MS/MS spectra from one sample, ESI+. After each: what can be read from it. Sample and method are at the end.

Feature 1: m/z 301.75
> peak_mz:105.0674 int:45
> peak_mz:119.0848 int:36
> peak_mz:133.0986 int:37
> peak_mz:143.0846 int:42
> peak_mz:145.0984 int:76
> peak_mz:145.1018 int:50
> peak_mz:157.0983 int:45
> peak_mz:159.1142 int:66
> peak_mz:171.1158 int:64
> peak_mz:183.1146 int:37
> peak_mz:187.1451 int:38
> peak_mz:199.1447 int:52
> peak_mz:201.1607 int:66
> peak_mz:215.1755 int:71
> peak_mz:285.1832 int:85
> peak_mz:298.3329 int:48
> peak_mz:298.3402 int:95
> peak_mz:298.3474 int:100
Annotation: No formula scored well. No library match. Retention 28.8 min.

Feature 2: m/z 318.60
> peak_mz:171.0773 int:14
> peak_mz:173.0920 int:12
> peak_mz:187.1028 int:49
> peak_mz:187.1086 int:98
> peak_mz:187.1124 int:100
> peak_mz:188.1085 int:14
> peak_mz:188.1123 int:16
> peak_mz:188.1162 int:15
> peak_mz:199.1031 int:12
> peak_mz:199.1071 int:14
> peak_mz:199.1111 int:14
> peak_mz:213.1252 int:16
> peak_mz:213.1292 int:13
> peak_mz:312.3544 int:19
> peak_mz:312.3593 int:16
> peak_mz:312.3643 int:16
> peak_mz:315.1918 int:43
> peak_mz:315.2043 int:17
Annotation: No formula scored well. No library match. Retention 28.8 min.

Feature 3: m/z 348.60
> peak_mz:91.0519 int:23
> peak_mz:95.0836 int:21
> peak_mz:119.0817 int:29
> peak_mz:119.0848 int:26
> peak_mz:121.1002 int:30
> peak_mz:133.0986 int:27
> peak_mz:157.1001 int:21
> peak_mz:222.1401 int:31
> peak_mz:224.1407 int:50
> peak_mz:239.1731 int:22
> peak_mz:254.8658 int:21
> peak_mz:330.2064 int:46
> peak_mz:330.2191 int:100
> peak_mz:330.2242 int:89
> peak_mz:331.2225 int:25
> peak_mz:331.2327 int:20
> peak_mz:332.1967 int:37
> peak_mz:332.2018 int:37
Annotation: Small ions: 119.0817 C4H11N2O2+. No formula scored well. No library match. Retention 28.8 min.

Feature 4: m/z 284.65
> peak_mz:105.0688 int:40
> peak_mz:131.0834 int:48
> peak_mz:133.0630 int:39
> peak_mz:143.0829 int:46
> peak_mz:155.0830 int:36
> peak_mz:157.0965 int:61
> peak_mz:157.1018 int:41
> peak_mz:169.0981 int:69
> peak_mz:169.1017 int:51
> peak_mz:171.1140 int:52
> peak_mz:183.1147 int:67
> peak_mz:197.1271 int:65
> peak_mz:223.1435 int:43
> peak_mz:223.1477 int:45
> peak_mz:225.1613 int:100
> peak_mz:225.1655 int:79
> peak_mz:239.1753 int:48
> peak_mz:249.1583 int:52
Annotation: No formula scored well. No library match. Retention 28.8 min.

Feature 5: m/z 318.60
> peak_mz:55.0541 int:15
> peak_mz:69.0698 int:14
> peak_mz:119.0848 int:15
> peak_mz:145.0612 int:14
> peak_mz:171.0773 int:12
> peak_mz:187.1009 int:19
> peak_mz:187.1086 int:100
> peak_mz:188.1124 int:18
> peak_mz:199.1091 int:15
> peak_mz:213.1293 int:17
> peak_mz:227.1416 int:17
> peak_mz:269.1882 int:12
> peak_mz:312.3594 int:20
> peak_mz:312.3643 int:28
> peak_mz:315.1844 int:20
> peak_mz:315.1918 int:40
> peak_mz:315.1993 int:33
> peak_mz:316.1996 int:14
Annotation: Small ions: 69.0698 C5H9+, 55.0541 C4H7+. No formula scored well. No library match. Retention 28.8 min.

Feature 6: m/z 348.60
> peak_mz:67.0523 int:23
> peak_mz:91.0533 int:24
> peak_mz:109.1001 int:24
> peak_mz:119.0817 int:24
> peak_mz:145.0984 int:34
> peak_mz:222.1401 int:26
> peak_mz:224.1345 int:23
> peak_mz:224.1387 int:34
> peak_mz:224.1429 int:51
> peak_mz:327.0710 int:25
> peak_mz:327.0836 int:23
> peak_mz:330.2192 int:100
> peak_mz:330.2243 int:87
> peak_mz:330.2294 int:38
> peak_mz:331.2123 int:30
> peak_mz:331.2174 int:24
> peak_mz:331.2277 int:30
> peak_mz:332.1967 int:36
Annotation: Small ions: 119.0817 C4H11N2O2+. No formula scored well. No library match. Retention 28.8 min.

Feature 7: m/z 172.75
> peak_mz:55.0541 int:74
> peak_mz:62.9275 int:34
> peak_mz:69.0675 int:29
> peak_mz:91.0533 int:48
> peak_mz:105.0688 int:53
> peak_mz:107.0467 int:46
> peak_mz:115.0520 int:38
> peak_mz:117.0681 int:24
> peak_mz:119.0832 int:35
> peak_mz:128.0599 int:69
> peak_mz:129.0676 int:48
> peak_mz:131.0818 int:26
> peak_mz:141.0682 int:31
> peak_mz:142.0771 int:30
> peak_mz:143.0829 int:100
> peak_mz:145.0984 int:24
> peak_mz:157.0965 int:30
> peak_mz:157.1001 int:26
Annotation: No formula scored well. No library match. Retention 28.9 min.

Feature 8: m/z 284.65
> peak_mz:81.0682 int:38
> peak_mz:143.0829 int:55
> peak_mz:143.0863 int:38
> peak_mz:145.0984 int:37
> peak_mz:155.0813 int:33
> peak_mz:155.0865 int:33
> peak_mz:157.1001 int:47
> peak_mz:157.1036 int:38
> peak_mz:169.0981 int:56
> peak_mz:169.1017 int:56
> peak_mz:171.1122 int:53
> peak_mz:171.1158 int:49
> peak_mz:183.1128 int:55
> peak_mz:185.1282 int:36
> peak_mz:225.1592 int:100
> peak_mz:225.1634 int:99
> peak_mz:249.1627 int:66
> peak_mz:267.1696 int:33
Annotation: No formula scored well. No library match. Retention 28.9 min.

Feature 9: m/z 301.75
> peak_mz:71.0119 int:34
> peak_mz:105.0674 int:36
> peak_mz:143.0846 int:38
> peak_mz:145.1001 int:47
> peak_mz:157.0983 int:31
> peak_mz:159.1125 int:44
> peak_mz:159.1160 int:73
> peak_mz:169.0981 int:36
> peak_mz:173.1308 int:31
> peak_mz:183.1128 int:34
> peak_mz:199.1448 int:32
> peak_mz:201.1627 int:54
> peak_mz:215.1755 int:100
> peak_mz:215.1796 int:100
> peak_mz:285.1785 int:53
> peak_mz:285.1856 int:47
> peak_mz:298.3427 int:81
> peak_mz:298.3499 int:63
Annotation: No formula scored well. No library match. Retention 28.9 min.

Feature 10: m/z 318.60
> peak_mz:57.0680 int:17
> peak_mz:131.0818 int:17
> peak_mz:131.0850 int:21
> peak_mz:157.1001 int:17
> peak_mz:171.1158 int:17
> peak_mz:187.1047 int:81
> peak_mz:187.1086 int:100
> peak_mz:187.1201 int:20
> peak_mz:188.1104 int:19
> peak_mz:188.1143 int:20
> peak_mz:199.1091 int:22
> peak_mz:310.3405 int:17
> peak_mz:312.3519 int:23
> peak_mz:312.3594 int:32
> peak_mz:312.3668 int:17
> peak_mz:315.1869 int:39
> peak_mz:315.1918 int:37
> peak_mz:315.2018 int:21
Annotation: No formula scored well. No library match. Retention 28.9 min.

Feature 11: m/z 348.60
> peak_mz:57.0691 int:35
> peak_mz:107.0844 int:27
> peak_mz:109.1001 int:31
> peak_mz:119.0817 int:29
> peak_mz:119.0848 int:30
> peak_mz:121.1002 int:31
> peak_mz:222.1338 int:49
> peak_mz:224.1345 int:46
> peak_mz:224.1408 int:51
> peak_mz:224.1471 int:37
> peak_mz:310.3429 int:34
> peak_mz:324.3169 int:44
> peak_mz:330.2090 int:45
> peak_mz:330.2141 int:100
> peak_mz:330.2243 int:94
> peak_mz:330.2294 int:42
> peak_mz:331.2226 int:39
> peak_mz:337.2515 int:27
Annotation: Small ions: 119.0817 C4H11N2O2+. No formula scored well. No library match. Retention 28.9 min.

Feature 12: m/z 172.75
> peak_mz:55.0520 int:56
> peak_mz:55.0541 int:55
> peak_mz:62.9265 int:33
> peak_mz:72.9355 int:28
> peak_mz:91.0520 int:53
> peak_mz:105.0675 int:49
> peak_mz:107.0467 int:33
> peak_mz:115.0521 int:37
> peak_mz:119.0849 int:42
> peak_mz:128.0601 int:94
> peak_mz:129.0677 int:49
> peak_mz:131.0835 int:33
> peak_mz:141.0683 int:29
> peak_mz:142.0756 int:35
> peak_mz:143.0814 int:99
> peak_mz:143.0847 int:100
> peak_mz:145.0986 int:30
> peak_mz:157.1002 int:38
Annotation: No formula scored well. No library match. Retention 28.9 min.

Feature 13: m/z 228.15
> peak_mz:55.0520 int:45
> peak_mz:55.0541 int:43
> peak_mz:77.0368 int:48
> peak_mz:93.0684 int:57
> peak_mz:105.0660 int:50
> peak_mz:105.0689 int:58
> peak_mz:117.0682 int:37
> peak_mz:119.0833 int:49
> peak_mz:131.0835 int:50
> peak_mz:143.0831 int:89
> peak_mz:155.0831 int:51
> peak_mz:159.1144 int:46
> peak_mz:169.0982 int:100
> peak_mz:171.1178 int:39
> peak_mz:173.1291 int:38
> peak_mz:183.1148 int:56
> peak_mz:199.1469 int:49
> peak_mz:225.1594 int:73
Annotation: Small ions: 55.0541 C4H7+. No formula scored well. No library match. Retention 28.9 min.

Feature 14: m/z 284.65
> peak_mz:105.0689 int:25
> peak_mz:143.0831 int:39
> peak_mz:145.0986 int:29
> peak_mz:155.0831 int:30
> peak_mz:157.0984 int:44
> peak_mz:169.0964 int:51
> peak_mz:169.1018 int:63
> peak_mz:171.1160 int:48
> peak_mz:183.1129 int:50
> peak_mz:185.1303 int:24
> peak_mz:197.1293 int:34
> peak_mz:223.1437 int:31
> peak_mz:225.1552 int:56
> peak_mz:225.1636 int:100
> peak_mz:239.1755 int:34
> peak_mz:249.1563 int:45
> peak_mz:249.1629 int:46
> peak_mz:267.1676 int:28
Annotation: No formula scored well. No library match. Retention 28.9 min.

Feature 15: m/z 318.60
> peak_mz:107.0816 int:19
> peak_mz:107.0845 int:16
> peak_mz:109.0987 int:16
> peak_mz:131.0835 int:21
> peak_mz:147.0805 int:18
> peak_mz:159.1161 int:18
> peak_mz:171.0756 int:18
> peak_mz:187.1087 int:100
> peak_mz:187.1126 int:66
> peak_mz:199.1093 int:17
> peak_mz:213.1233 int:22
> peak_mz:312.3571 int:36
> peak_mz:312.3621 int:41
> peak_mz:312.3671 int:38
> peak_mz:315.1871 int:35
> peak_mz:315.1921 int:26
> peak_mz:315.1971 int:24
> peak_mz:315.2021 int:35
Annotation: Small ions: 107.0816 C3H11N2O2+. No formula scored well. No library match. Retention 28.9 min.

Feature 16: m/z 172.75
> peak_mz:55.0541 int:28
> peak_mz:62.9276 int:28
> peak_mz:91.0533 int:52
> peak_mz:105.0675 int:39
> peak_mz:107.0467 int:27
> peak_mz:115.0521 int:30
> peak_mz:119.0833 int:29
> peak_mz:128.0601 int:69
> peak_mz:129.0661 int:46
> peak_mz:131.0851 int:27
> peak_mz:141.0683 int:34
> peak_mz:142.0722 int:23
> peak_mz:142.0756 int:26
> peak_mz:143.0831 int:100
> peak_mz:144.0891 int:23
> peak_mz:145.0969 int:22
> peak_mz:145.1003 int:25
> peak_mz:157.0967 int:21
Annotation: No formula scored well. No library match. Retention 28.9 min.

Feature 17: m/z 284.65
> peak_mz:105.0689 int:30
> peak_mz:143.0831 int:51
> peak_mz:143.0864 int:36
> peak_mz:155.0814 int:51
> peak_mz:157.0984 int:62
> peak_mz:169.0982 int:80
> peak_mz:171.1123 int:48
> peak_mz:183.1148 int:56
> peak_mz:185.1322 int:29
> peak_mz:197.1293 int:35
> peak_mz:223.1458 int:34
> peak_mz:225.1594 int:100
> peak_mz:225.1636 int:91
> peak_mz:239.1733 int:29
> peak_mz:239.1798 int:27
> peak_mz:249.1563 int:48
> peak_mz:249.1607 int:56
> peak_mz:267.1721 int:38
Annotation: No formula scored well. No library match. Retention 28.9 min.

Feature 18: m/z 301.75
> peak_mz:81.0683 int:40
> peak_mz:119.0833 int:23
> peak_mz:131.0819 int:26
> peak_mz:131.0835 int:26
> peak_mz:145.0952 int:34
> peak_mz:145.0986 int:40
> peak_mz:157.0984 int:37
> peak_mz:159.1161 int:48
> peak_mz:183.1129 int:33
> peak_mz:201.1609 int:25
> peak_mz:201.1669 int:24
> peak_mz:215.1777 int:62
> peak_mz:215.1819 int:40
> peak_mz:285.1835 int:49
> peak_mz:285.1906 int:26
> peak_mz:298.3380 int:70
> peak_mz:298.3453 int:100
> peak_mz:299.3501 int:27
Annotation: No formula scored well. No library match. Retention 28.9 min.

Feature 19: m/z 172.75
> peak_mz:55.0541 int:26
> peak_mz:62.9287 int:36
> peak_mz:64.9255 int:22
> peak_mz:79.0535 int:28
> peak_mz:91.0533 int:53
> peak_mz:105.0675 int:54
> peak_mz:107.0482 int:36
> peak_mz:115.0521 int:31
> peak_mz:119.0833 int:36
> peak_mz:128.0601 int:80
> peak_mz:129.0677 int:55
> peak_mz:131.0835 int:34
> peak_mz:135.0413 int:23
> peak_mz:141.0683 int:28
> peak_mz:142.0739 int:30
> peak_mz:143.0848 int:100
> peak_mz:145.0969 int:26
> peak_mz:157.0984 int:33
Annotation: No formula scored well. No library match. Retention 28.9 min.

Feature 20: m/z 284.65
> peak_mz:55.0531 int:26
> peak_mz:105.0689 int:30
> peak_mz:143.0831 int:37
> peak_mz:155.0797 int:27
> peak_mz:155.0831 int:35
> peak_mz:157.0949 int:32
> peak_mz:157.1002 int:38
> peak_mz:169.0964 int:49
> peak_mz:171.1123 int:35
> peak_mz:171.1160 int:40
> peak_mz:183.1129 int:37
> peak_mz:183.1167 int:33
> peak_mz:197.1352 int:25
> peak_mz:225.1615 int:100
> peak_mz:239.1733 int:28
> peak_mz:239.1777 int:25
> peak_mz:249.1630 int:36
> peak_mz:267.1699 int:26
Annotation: No formula scored well. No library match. Retention 28.9 min.

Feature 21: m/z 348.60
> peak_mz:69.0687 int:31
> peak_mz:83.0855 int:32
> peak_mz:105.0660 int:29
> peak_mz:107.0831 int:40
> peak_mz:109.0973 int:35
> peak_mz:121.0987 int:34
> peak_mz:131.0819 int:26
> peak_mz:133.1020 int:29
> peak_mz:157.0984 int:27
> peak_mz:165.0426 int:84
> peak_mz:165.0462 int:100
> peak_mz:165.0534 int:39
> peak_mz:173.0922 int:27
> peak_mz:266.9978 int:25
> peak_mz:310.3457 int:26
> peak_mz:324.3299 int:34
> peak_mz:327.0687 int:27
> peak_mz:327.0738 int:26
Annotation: Small ions: 105.0660 C3H9N2O2+, 83.0855 C6H11+. No formula scored well. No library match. Retention 28.9 min.

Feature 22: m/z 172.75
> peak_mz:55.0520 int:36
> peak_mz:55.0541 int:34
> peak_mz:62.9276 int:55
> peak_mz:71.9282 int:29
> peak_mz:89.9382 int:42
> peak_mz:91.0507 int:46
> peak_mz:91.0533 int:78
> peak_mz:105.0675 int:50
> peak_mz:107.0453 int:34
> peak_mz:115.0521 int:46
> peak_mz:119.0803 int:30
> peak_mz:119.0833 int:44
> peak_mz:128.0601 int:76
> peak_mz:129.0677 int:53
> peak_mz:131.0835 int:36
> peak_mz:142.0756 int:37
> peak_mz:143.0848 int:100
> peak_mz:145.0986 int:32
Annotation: No formula scored well. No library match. Retention 28.9 min.

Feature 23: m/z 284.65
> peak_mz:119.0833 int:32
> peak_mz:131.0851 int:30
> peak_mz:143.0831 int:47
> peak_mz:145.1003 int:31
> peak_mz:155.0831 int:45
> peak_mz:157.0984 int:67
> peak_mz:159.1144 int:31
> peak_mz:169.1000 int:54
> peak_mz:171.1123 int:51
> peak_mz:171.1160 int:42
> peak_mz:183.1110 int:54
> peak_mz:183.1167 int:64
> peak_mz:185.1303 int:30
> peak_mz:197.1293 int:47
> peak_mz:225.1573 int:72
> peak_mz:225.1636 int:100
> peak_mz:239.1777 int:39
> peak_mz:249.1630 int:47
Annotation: No formula scored well. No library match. Retention 28.9 min.

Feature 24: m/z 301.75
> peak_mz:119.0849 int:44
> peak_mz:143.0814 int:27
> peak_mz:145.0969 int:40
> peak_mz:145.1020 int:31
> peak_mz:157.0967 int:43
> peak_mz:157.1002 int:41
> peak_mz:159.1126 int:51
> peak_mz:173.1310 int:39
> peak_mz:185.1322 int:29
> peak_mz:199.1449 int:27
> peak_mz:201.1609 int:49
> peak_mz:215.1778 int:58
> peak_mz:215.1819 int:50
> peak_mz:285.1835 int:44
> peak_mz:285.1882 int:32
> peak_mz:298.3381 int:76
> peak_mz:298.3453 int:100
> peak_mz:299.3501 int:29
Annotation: No formula scored well. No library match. Retention 28.9 min.

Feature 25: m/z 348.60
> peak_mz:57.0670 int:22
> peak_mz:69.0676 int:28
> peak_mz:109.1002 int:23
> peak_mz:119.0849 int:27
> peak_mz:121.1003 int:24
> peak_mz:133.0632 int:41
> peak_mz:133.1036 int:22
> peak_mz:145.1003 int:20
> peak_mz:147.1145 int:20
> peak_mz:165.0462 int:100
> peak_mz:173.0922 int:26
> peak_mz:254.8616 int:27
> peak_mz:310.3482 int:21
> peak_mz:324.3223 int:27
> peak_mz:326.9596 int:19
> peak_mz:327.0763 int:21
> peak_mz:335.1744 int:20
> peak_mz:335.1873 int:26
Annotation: No formula scored well. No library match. Retention 28.9 min.

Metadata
Species named by the depositors: Water
Method: in-house method, reversed-phase LC-HRMS
Material: drinking water passive sampler extract
Accession: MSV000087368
